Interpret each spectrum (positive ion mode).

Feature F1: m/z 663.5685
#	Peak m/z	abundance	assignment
1	663.5673	24.8	C45H75O3+ precursor
2	492.4039	2.5
3	478.3891	2.7
4	369.3517	100.0	C27H45+
5	295.2261	28.9	C18H31O3+
6	277.2159	12.6	C18H29O2+
7	243.2115	2.5
8	161.1330	3.2
9	147.1165	2.9
10	135.1170	2.5
Best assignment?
C45H75O3+; most likely C45H74O3 as [M+H]+. No structure assigned. Confidence 1.00. RT 9.6 min.
Chance of each structure for C45H74O3 [M+H]+: CCCCCc1oc(CCCCCCC(=O)OC2CCC3(C)C(=CCC4C3CCC3(C)C(C(C)CCCC(C)C)CCC43)C2)c(C)c1C (0.14); something else (0.86)

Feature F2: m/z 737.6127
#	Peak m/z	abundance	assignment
1	737.6144	96.0	C47H81N2O4+ precursor
2	696.6938	4.1
3	696.6639	6.5
4	696.5895	41.2	C45H78NO4+
5	678.6749	6.7
6	646.6474	12.8
7	369.3499	100.0
8	311.2207	5.3	C18H31O4+
9	293.2100	5.9	C18H29O3+
10	59.0630	10.0
Annotation?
Tentative composition C47H81N2O4+. This ion alone may not settle the call. Confidence 0.53. RT 9.1 min.

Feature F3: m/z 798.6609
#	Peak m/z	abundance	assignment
1	798.6584	100.0	C50H88NO6+ precursor
2	750.6633	53.7
3	750.5547	8.2
4	575.5011	52.5	C37H67O4+
5	561.4858	7.4	C36H65O4+
6	525.3916	13.9	C34H53O4+
7	501.3928	11.9	C32H53O4+
8	491.4093	4.4	C31H55O4+
9	453.3917	11.6	C28H53O4+
10	391.2836	13.2	C24H39O4+
Identity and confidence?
Tentative composition C50H88NO6+. Confidence 0.56. RT 9.4 min.

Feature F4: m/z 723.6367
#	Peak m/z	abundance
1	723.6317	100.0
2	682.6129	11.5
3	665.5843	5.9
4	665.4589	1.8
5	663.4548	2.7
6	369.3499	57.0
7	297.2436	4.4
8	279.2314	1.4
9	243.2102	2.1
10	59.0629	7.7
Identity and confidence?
Candidate ion formulas, none certain: C47H83N2O3+ (73% of fragment height). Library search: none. RT 9.7 min.

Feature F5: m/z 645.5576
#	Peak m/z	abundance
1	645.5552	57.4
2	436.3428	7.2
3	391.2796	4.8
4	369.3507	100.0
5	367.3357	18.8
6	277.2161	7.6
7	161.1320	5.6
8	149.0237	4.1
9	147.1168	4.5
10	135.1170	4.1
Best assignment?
By mass alone: 161.1320 C12H17+. Candidate ion formulas, none certain: C40H73N2O4+ (83% of fragment height). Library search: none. RT 9.2 min.

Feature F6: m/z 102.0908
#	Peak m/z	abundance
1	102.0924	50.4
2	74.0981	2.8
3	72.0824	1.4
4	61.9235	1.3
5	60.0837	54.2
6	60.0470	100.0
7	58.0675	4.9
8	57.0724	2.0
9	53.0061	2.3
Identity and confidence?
Tentative composition C5H12NO+. RT 9.7 min.

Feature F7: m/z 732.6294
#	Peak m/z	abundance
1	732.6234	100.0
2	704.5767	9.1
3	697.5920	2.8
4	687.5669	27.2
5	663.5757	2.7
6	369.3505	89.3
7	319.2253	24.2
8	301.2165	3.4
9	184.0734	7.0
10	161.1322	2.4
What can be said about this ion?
Candidate ion formulas, none certain: C42H86NO8+ (76% of fragment height). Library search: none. RT 9.5 min.

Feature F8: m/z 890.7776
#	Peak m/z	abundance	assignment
1	890.7675	100.0
2	884.7339	11.0
3	873.7485	11.4
4	617.5107	18.9	C39H69O5+
5	603.5313	9.6	C39H71O4+
6	591.4958	28.2	C37H67O5+
7	577.5172	12.9	C37H69O4+
8	575.4997	6.1
9	571.4701	2.9
10	545.4543	4.0	C35H61O4+
Identity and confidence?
C55H104NO7+; most likely C55H100O7 as [M+NH4]+. No structure assigned. A better scan would help confirm this. Confidence 0.75. RT 9.7 min.

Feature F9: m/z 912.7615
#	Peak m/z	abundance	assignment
1	912.7592	100.0	C57H102NO7+ precursor
2	895.7360	81.1	C57H99O7+
3	877.7258	18.9	C57H97O6+
4	855.7401	24.2	C55H99O6+
5	615.4956	26.6	C39H67O5+
6	613.4803	31.5	C39H65O5+
7	601.5170	21.2	C39H69O4+
8	599.5014	21.5	C39H67O4+
9	577.5167	19.1	C37H69O4+
10	573.4852	12.9	C37H65O4+
Identity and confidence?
Tentative composition C57H102NO7+. RT 9.3 min.

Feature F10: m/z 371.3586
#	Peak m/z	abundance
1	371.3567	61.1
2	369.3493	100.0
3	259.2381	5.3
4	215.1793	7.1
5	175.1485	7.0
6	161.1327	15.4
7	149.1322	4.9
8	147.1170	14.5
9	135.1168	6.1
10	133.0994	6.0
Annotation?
By mass alone: 161.1327 C12H17+, 147.1170 C11H15+, 135.1168 C10H15+. Formula: undetermined. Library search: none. RT 9.3 min.

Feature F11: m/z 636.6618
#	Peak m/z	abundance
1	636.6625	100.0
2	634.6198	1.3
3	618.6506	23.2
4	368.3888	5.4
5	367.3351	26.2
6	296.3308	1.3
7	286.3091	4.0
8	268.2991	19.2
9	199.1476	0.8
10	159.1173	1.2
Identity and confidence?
Composition C42H86NO2+; not identified further. A better scan would help confirm this. RT 9.3 min.

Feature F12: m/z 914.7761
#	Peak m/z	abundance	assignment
1	914.7769	44.3	C57H104NO7+ precursor
2	886.7439	4.1
3	879.7407	100.0	C57H99O6+
4	861.7276	3.2
5	851.7081	1.9
6	601.5170	8.0	C39H69O4+
7	599.5026	7.5	C39H67O4+
8	597.4869	12.1	C39H65O4+
9	589.4792	2.1
10	261.2217	1.8
What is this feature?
Tentative composition C57H104NO7+. RT 9.2 min.

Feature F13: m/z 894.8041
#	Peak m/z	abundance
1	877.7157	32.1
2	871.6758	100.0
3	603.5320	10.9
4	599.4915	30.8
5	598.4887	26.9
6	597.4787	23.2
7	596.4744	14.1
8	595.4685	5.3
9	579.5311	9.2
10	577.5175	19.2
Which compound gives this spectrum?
Tentative composition C55H108NO7+. A better scan would help confirm this. RT 9.7 min.

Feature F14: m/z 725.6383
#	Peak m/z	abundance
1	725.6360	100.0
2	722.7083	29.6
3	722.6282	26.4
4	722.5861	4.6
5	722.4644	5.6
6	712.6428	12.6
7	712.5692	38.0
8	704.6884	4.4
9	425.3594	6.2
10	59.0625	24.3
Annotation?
Composition C43H85N2O6+; not identified further. This ion alone may not settle the call. Much of the strong signal is not assigned to this ion. RT 9.2 min.

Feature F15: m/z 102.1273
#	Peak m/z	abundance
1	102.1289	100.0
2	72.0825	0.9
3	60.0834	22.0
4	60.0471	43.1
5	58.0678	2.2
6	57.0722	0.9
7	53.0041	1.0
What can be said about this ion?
Tentative composition C6H16N+. RT 9.2 min.

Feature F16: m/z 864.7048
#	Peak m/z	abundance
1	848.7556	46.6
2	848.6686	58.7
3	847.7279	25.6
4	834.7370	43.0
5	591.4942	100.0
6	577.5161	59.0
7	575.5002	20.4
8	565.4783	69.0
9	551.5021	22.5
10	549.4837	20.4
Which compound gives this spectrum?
Composition C55H94NO6+; not identified further. A better scan would help confirm this. RT 9.6 min.

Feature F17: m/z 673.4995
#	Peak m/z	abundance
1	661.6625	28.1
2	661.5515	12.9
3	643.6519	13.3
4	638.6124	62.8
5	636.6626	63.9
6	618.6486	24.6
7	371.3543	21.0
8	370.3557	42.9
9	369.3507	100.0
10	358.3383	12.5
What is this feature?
Reads as inorganic or metal-containing ion. A better scan would help confirm this. Confidence 0.78. RT 9.3 min.

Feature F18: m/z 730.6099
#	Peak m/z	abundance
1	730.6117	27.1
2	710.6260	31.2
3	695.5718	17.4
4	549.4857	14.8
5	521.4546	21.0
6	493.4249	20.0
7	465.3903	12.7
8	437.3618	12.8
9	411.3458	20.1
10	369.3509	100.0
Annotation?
Composition C49H80NO3+; not identified further. A better scan would help confirm this. RT 9.2 min.

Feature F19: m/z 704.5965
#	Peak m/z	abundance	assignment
1	687.5676	43.5	C47H75O3+
2	663.5660	1.7
3	369.3510	100.0	C27H45+
4	319.2260	39.8	C20H31O3+
5	301.2166	4.8	C20H29O2+
6	243.2105	1.7
7	184.0727	3.2
8	175.1476	1.9
9	161.1325	3.1
10	147.1169	2.2
What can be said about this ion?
Likely the lipid CE 20:5;O (C47H74O3, [M+NH4]+). Confidence 0.88. RT 9.5 min.

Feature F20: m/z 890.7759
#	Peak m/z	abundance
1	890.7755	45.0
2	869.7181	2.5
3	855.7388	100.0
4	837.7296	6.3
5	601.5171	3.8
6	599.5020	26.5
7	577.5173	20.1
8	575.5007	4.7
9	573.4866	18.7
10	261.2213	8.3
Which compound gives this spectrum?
Composition C55H104NO7+; not identified further. RT 9.3 min.

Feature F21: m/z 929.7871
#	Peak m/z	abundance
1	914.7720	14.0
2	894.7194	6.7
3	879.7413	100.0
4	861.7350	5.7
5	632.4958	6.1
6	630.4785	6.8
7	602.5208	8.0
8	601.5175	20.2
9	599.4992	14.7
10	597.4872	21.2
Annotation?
Tentative composition C57H105N2O7+. This ion alone may not settle the call. RT 9.2 min.

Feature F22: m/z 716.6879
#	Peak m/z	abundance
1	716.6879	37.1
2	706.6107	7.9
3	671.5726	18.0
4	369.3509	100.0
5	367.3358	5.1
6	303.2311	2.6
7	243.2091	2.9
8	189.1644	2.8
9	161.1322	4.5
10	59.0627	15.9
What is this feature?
Candidate ion formulas, none certain: C47H90NO3+ (66% of fragment height). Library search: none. RT 9.3 min.

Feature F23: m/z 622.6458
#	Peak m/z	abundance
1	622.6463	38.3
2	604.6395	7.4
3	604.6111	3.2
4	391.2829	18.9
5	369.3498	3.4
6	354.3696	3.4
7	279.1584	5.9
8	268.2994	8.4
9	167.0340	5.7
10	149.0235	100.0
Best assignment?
Tentative composition C41H84NO2+. A better scan would help confirm this. Much of the strong signal is not assigned to this ion. RT 9.2 min.

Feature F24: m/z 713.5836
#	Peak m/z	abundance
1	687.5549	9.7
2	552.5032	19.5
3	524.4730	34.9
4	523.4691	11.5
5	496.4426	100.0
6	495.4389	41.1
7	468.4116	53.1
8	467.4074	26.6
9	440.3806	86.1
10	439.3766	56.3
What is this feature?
Composition C47H78NaO3+; not identified further. This ion alone may not settle the call. Much of the strong signal is not assigned to this ion. RT 9.5 min.

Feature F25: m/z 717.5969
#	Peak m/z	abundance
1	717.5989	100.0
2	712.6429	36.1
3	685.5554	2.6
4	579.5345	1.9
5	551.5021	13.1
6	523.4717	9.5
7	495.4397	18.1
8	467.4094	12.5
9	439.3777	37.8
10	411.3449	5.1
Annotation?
Tentative composition C43H82NaO6+. RT 9.6 min.

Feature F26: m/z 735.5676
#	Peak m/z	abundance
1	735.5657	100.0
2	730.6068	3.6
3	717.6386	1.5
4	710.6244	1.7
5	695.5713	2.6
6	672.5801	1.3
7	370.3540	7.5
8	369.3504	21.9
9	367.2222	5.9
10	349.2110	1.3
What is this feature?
Likely the lipid CE 22:6;O (C49H76O3, [M+Na]+). This ion alone may not settle the call. Confidence 0.76. RT 9.2 min.

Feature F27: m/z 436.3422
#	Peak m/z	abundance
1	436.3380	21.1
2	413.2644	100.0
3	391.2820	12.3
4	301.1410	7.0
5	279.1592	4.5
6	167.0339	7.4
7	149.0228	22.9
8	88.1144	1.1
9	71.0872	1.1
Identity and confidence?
Composition C26H46NO4+; not identified further. A better scan would help confirm this. Much of the strong signal is not assigned to this ion. RT 9.6 min.

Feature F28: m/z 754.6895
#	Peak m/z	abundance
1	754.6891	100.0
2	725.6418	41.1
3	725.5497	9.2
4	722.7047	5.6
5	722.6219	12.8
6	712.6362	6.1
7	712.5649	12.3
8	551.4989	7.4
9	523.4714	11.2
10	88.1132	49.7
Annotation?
Tentative composition C46H92NO6+. RT 9.2 min.

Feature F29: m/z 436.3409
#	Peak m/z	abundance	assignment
1	436.3444	53.6	C26H46NO4+ precursor
2	391.2833	51.6	C24H39O4+
3	367.3359	100.0
4	279.1747	3.8
5	261.1477	8.5
6	213.1639	7.3	C16H21+
7	167.0339	18.6	C8H7O4+
8	159.1160	9.2	C12H15+
9	149.0230	64.4	C8H5O3+
10	145.1008	6.9	C11H13+
Which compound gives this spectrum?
Tentative composition C26H46NO4+. Confidence 0.52. RT 9.2 min.
Chance of each structure for C26H42O4 [M+NH4]+: Dinonyl phthalate, CCCCCCCCCOC(=O)c1ccccc1C(=O)OCCCCCCCCC (0.15); Octyl decyl phthalate, CCCCCCCCCCOC(=O)c1ccccc1C(=O)OCCCCCCCC (0.05); bis(2-ethylheptyl) benzene-1,2-dicarboxylate, CCCCCC(CC)COC(=O)c1ccccc1C(=O)OCC(CC)CCCCC (0.04); 2-octadecoxycarbonylbenzoic acid, CCCCCCCCCCCCCCCCCCOC(=O)c1ccccc1C(=O)O (0.03); something else (0.73)

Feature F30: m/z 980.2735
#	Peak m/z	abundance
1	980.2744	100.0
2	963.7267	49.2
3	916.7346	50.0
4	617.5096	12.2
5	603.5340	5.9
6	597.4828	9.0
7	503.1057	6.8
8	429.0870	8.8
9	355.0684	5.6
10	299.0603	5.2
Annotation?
Reads as siloxane background ion. A better scan would help confirm this. Confidence 0.93. RT 9.7 min.

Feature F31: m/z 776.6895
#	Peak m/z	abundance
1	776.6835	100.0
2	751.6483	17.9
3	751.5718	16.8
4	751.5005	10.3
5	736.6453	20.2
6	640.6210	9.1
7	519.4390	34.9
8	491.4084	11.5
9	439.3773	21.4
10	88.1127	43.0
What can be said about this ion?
By mass alone: 88.1127 C5H14N+. Formula: undetermined. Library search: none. RT 9.3 min.

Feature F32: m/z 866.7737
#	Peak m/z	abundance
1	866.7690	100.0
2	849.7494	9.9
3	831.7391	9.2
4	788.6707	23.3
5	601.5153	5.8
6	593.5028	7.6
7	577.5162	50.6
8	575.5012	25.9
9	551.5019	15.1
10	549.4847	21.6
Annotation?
Neutral losses: NH3 to 849.7494, H2O + NH3 to 831.7391. Formula: undetermined. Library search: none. RT 9.5 min.

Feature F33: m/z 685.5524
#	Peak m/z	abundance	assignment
1	685.5509	100.0	C45H74NaO3+ precursor
2	663.5650	8.0
3	370.3530	1.5
4	369.3510	29.6
5	317.2072	10.6	C18H30NaO3+
6	295.2257	3.7
7	277.2164	3.1	C18H29O2+
8	243.2132	0.9
9	161.1320	0.9
10	147.1159	1.2
What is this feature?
C45H74NaO3+; most likely C45H74O3 as [M+Na]+. No structure assigned. Likely class: Steroids and steroid derivatives. Confidence 0.82. RT 9.6 min.

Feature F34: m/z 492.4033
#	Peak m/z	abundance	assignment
1	492.4073	15.4	C30H54NO4+ precursor
2	478.3887	29.8	C29H52NO4+
3	475.3019	3.3
4	363.1705	2.1
5	307.1104	1.1
6	102.1285	100.0	C6H16N+
7	88.1130	1.1
8	60.0833	1.7
Annotation?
Tentative composition C30H54NO4+. Confidence 0.50. RT 9.6 min.

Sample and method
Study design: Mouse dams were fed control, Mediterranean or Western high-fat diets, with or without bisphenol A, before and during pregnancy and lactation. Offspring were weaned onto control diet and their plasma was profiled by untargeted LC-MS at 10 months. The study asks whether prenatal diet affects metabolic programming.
Run type: pooled QC
Dataset: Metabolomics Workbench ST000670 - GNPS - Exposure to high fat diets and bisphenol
